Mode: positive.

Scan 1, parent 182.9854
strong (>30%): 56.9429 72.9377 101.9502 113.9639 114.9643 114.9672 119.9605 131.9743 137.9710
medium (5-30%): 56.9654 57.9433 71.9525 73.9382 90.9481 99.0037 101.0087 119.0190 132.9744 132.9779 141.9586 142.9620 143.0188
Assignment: Likely inorganic or metal-containing ion. RT = 5.1 min

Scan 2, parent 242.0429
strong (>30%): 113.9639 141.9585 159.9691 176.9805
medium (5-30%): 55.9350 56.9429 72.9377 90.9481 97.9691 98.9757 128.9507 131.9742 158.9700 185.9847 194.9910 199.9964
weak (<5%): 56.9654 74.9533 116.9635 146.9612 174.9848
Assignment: Likely inorganic or metal-containing ion. RT = 5.1 min

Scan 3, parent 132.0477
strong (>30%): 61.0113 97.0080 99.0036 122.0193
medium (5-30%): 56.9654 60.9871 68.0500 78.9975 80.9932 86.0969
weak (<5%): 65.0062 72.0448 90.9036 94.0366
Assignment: Tentative composition C5H10NOS+. Some main peaks are unassigned, so the spectrum may be mixed. RT = 5.1 min

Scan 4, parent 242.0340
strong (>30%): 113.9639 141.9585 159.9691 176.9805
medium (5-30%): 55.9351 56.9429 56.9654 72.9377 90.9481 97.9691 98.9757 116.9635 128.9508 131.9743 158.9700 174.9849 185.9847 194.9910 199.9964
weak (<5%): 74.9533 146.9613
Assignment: Likely inorganic or metal-containing ion. RT = 5.1 min

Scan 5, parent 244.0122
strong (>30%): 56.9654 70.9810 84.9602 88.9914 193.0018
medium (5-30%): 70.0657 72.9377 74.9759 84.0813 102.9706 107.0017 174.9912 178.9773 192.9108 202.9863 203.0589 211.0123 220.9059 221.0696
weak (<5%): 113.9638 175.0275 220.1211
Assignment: Probably not a sample metabolite as such: calcium adduct ion, CaC7H10NO6+. RT = 5.1 min

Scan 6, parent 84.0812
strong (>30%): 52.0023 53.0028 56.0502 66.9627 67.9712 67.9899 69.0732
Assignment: Tentative composition C5H10N+. RT = 5.1 min

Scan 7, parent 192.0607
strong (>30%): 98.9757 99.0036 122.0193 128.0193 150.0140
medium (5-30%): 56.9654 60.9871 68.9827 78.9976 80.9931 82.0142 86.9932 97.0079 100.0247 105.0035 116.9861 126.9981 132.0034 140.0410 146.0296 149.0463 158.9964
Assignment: Precursor loses C3H6 to 150.0140. No confident formula. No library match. RT = 5.1 min

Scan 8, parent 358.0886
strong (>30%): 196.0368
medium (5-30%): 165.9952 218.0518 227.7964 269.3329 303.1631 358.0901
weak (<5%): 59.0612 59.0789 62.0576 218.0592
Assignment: Tentative composition C13H21KNO8+. This ion alone may not settle the call. RT = 5.1 min.
Peaks:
  196.0368: C7H11KNO3+
  218.0592: C10H13KNO2+
  358.0901: C13H21KNO8+ (precursor)

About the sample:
Sample origin: Arabidopsis thaliana
Acquired on: Q Exactive
Preparation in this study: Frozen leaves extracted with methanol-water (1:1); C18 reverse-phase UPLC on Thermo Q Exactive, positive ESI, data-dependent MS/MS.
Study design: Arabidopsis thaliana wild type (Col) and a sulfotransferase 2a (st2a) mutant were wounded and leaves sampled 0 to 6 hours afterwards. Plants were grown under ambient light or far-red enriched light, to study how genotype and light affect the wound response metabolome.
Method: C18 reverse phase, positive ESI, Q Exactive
Genotype: sulfotransferase 2a mutant
Material: leaves
Setting: far-red enriched light
Time: 6 h after wounding
Extract: methanol-water (1:1)
Treatment: wounding
Dataset: Athaliana WT mutant 0-6h positive mode
